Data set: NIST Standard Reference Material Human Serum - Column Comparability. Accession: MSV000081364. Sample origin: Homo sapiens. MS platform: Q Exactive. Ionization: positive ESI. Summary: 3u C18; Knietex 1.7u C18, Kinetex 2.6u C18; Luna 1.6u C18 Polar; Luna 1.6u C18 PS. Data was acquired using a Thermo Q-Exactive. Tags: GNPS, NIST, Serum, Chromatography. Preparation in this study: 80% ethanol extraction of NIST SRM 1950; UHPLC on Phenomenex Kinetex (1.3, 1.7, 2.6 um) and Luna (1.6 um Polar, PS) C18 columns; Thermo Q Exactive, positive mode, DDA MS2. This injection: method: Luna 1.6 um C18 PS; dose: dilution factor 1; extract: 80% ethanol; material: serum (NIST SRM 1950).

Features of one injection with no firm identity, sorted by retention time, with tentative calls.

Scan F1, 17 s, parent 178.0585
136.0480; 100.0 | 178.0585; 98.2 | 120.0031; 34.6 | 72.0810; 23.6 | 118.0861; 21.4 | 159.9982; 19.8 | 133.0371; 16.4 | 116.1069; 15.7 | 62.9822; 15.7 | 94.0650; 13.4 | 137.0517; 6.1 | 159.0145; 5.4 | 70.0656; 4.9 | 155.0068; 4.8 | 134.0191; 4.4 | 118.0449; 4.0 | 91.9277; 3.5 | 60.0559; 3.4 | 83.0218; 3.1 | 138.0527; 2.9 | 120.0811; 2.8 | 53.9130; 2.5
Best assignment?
Neutral losses: C2H2O to 136.0480, CH3NO to 133.0371. The ion is C6H9N3NaO2+. This scan alone may not settle the call.

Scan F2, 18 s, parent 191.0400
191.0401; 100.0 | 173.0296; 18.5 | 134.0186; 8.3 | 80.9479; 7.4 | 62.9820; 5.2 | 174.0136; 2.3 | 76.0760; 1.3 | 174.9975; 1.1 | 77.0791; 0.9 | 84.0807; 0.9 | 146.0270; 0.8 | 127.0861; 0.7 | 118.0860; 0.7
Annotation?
Neutral losses: NH3 to 174.0136, H2O to 173.0296.

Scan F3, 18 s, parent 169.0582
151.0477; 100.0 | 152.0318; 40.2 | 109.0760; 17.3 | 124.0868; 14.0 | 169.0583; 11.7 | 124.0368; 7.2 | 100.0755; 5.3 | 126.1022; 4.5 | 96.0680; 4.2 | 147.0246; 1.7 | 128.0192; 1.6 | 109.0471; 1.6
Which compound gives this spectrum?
Neutral losses: NH3 to 152.0318, H2O to 151.0477. Assigned ions: 152.0318 C5H7NNaO3+, 151.0477 C5H8N2NaO2+, 124.0368 C4H7NNaO2+, 100.0755 C5H10NO+. [M+Na]+ of C5H10N2O3, probably Glutamine, NC(=O)CCC(N)C(=O)O. Class: Carboxylic acids and derivatives. Estimated probability 0.73.
Candidates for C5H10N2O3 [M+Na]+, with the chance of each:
  Glutamine, NC(=O)CCC(N)C(=O)O 0.73
  Isoglutamine, NC(=O)C(N)CCC(=O)O 0.03
  none of these 0.24

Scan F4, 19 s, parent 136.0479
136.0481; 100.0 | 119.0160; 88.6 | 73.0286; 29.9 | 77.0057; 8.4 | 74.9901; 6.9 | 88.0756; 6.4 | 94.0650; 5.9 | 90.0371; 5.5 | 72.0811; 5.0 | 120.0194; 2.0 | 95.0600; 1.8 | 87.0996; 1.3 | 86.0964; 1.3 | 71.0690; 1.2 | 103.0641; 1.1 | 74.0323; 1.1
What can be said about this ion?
Ion formula probably C4H7N3NaO+. Another ion of the same compound would help confirm this. Much of the strong signal is not assigned to this ion.

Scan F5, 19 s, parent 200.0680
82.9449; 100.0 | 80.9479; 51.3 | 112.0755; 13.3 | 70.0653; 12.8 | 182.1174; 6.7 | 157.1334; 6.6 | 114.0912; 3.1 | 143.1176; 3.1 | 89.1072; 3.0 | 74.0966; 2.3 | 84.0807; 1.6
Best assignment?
Ion formula probably C7H15KNO3+. Another ion of the same compound would help confirm this. Much of the strong signal is not assigned to this ion.

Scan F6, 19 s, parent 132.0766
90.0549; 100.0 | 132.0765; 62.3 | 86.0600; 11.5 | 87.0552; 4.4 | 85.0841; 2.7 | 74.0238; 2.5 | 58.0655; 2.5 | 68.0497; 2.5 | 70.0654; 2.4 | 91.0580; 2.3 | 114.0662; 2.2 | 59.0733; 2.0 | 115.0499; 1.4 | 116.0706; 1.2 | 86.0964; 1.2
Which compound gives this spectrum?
Main product ions: 90.0549 C3H8NO2+, 87.0552 C3H7N2O+. [M+H]+ of C4H9N3O2, probably Creatine, CN(CC(=O)O)C(=N)N. Class: Carboxylic acids and derivatives. Estimated probability 0.88.
Candidates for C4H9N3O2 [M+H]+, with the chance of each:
  Creatine, CN(CC(=O)O)C(=N)N 0.88
  none of these 0.12

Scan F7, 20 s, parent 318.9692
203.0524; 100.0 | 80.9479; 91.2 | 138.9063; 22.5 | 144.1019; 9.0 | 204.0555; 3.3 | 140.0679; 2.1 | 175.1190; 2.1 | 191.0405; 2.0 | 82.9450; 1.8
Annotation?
Neutral losses: C6H12O6 to 138.9063.

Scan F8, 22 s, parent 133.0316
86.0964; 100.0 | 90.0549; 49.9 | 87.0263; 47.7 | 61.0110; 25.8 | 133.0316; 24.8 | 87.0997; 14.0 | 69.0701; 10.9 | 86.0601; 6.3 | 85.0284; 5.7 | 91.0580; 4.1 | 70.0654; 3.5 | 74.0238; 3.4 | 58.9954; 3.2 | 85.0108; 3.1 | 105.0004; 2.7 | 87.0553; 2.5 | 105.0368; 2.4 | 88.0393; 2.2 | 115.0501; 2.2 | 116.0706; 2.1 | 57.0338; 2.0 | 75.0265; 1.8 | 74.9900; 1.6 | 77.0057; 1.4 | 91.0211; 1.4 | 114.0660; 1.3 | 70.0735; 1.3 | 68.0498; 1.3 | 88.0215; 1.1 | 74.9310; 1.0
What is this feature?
Neutral losses: CH2O2 to 87.0263. Small ions: 85.0284 C4H5O2+, 69.0701 C5H9+.

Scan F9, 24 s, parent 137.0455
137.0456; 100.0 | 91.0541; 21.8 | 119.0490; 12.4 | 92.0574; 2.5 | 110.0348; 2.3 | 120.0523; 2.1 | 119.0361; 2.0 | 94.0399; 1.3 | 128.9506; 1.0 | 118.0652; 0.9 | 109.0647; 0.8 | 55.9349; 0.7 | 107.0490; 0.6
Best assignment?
Neutral losses: HCN to 110.0348. Fragments: 110.0348 C4H4N3O+, 94.0399 C4H4N3+. The ion is C5H5N4O+.

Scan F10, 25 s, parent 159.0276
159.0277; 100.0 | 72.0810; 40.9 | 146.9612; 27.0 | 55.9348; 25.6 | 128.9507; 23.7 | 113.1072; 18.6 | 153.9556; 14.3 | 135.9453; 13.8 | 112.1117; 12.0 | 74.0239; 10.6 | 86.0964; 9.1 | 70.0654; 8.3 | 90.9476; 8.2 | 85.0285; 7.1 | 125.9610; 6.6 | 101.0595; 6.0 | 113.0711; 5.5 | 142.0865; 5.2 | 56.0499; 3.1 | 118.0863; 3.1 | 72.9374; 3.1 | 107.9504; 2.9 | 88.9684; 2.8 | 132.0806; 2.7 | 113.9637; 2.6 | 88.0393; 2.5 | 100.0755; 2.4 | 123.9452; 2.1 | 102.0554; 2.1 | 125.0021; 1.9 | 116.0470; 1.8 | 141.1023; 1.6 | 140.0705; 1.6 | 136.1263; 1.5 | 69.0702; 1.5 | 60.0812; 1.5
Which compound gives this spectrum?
Reads as inorganic or metal-containing ion. This scan alone may not settle the call. Estimated probability 0.78.

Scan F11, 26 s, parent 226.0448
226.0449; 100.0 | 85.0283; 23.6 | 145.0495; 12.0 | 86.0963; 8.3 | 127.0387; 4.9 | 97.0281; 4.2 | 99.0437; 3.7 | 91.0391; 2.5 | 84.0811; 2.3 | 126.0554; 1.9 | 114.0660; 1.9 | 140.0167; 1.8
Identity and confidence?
Small ions: 127.0387 C6H7O3+, 126.0554 C6H8NO2+, 114.0660 C4H8N3O+, 97.0281 C5H5O2+, 91.0391 C3H7O3+, 85.0283 C4H5O2+.

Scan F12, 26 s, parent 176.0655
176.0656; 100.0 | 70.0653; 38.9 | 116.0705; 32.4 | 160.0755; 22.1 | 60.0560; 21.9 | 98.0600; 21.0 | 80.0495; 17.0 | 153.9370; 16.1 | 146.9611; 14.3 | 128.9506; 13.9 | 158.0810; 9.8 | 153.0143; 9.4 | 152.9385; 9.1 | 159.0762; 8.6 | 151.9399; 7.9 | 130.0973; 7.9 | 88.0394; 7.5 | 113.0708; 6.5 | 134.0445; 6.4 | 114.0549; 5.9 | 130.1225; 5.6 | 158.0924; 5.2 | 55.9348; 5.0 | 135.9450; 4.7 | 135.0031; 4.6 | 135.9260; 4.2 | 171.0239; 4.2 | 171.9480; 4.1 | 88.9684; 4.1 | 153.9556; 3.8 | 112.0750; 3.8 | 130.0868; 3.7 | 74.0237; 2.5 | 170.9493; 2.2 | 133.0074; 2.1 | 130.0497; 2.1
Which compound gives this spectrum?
Ion formula probably C5H10N3O4+. This spectrum alone may not be enough to confirm it.

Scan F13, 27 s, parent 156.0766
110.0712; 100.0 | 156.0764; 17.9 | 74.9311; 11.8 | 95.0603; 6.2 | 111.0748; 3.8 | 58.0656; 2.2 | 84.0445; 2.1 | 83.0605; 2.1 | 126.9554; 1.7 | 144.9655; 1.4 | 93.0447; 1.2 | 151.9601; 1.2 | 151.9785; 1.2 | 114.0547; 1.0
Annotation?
Neutral losses: CH2O2 to 110.0712. Fragments: 110.0712 C5H8N3+, 95.0603 C5H7N2+. [M+H]+ of C6H9N3O2, probably histidine, NC(Cc1c[nH]cn1)C(=O)O. Class: Carboxylic acids and derivatives. Estimated probability 0.89.
Candidates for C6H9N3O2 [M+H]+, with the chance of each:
  histidine, NC(Cc1c[nH]cn1)C(=O)O 0.89
  none of these 0.11

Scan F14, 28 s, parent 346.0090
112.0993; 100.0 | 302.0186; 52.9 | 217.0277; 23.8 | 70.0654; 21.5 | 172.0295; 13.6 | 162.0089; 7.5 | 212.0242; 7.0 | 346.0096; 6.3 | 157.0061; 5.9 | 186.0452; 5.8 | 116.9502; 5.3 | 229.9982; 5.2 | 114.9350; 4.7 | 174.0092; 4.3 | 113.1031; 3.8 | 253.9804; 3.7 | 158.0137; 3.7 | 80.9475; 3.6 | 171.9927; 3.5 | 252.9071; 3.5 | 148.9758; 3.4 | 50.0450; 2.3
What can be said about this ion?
Neutral losses: CO2 to 302.0186. Small ions: 70.0654 C4H8N+.

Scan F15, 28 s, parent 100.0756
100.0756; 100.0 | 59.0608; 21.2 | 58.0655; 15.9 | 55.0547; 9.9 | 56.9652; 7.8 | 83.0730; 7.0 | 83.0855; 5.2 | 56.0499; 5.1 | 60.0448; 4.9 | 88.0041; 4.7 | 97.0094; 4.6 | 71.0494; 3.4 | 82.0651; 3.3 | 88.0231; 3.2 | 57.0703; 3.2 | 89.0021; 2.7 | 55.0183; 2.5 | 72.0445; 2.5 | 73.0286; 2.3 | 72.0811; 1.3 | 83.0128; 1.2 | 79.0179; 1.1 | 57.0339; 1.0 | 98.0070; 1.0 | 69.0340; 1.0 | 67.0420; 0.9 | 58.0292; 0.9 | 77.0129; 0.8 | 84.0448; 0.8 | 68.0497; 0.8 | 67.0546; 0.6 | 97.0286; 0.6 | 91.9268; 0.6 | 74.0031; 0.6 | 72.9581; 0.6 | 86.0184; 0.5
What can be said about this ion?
Neutral losses: H2O to 82.0651, C2H2O to 58.0655, HNCO to 57.0703, CH3NO to 55.0547. Fragments: 60.0448 C2H6NO+, 58.0655 C3H8N+, 56.0499 C3H6N+, 55.0547 C4H7+. The ion is C5H10NO+. Estimated probability 0.96.

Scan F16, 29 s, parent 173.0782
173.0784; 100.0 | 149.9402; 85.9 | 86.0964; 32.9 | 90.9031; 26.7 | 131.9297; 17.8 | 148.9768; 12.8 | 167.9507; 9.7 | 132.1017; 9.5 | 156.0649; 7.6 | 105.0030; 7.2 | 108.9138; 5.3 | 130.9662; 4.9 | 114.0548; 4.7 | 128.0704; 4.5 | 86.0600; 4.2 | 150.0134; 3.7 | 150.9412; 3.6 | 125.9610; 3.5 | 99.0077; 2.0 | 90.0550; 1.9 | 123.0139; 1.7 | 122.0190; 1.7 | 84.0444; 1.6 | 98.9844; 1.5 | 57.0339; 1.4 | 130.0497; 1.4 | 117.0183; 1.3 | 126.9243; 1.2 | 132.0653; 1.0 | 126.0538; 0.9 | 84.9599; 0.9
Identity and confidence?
Reads as inorganic or metal-containing ion. This scan alone may not settle the call. Estimated probability 0.78.
